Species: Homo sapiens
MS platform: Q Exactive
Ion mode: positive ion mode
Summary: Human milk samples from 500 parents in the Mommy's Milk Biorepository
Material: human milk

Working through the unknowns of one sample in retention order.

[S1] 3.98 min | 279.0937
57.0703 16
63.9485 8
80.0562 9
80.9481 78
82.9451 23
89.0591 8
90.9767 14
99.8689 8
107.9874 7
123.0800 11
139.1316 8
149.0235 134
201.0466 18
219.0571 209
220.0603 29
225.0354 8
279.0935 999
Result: Best ion formula, uncertain: C18H16OP+. A better scan would help confirm this.

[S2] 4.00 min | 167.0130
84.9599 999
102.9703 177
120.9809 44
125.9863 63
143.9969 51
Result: Reads as inorganic or metal-containing ion.

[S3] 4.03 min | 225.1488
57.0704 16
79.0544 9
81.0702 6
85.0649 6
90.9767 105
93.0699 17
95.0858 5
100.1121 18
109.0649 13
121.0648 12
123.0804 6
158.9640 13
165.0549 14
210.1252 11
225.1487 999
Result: Ion C13H21O3+, likely [M+H]+ of C13H20O3; structure open.

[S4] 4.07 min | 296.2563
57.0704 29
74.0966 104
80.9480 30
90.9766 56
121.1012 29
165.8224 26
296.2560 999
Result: Tentatively Lauryldiethanolamine, CCCCCCCCCCCCN(CCO)CCO or a related isomer (C16H35NO2, [M+Na]+). Another ion of the same compound would help confirm this.
Assigned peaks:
  57.0704 = C4H9+
  74.0966 = C4H12N+
  121.1012 = C9H13+
  296.2560 = C16H35NNaO2+ precursor

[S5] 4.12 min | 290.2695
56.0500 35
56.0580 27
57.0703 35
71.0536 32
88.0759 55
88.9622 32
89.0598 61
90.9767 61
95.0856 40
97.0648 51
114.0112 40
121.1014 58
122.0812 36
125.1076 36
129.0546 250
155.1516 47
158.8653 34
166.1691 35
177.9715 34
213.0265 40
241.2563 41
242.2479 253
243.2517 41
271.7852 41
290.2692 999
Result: Composition C16H36NO3+; not identified further. A better scan would help confirm this.

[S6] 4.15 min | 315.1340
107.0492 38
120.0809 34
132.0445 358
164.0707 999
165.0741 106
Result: [M+H]+ of C17H18N2O4, probably COC(=O)Nc1ccc(Cc2ccc(NC(=O)OC)cc2)cc1. Class: Benzene and substituted derivatives.
Assigned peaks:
  132.0445 = C8H6NO+
  164.0707 = C9H10NO2+ (*Cc1ccc(NC(=O)OC)cc1)
Chance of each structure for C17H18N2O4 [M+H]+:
  COC(=O)Nc1ccc(Cc2ccc(NC(=O)OC)cc2)cc1: 74%
  none of these: 26%

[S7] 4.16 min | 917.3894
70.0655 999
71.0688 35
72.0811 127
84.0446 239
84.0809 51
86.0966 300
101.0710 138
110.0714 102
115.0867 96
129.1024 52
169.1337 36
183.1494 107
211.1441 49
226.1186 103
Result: Fragments with one fitting formula: 129.1024 C6H13N2O+, 115.0867 C5H11N2O+, 110.0714 C5H8N3+, 101.0710 C4H9N2O+, 86.0966 C5H12N+, 84.0809 C5H10N+, 84.0446 C4H6NO+, 72.0811 C4H10N+, 70.0655 C4H8N+. Commonly read as 86.0966 (leucine or isoleucine immonium), 84.0446 (glutamate or glutamine fragment), 70.0655 (proline immonium), though other structures fit.

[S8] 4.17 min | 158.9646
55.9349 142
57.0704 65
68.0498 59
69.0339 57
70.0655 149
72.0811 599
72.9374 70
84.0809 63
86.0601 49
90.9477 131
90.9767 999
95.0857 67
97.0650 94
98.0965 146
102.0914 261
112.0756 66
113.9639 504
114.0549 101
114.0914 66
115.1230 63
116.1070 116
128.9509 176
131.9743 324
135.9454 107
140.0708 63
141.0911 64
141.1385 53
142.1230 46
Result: Reads as inorganic or metal-containing ion.

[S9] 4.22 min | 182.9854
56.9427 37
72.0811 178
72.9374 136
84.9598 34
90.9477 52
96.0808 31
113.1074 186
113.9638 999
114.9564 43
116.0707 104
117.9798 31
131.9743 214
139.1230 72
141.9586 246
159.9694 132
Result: Reads as inorganic or metal-containing ion.

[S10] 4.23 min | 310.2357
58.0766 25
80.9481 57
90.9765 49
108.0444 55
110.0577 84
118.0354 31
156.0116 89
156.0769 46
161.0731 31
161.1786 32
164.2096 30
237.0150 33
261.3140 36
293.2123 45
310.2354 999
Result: Best ion formula, uncertain: C16H33NNaO3+. A better scan would help confirm this.

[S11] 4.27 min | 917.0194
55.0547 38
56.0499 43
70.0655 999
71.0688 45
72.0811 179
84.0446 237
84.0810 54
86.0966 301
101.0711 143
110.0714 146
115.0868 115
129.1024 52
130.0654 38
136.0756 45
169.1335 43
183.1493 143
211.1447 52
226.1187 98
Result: Fragments with one fitting formula: 129.1024 C6H13N2O+, 115.0868 C5H11N2O+, 110.0714 C5H8N3+, 101.0711 C4H9N2O+, 86.0966 C5H12N+, 84.0810 C5H10N+, 84.0446 C4H6NO+, 72.0811 C4H10N+, 70.0655 C4H8N+. Commonly read as 86.0966 (leucine or isoleucine immonium), 84.0446 (glutamate or glutamine fragment), 70.0655 (proline immonium), though other structures fit.

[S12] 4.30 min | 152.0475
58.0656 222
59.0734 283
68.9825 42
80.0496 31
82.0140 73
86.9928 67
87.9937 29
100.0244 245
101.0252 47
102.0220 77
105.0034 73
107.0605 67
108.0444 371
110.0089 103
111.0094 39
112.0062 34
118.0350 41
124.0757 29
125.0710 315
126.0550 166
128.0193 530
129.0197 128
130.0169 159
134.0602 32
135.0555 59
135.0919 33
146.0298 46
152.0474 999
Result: Best ion formula, uncertain: C6H11KNO+. Another ion of the same compound would help confirm this. Some main peaks are unassigned, so the spectrum may be mixed.

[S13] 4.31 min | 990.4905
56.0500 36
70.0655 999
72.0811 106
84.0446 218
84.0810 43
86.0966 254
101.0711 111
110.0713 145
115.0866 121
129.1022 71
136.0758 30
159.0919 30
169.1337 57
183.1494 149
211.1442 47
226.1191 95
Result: Fragments with one fitting formula: 169.1337 C9H17N2O+, 129.1022 C6H13N2O+, 115.0866 C5H11N2O+, 110.0713 C5H8N3+, 101.0711 C4H9N2O+, 86.0966 C5H12N+, 84.0446 C4H6NO+, 72.0811 C4H10N+, 70.0655 C4H8N+. Commonly read as 86.0966 (leucine or isoleucine immonium), 84.0446 (glutamate or glutamine fragment), 70.0655 (proline immonium), though other structures fit.

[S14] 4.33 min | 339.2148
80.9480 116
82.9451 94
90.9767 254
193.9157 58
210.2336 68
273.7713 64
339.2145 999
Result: Best ion formula, uncertain: C17H32NaO5+. Another ion of the same compound would help confirm this.

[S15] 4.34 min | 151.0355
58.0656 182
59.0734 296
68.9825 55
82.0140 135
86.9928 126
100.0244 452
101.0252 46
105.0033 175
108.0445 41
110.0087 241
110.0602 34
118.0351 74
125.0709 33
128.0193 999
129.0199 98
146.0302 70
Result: Probably not a sample metabolite as such: magnesium adduct ion, MgC5H7N2O2+. A better scan would help confirm this.
